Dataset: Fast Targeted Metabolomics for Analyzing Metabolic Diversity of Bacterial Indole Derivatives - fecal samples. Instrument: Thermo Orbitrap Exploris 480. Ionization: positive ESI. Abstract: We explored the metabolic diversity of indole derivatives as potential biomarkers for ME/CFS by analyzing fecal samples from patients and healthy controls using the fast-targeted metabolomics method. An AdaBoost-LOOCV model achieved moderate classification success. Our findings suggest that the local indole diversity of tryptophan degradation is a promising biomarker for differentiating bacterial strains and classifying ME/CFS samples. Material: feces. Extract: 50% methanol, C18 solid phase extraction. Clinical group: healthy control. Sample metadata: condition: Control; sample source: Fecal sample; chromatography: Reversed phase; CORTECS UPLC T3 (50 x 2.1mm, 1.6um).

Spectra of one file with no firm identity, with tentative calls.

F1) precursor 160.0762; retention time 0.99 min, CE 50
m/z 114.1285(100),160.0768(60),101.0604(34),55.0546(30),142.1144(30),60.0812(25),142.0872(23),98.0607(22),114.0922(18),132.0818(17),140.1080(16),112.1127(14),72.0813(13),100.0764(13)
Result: C10H10NO+; most likely C10H9NO as [M+H]+. No structure assigned.

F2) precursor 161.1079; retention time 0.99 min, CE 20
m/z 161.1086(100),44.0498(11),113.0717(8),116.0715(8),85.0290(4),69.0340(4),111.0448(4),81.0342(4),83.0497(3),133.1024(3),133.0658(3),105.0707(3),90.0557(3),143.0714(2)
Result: C10H13N2+; most likely C10H12N2 as [M+H]+. No structure assigned.

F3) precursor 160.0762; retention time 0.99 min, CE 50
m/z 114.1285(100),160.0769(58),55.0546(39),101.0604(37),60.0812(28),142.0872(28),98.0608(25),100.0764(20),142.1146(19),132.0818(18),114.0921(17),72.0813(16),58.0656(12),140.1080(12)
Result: C10H10NO+; most likely C10H9NO as [M+H]+. No structure assigned.
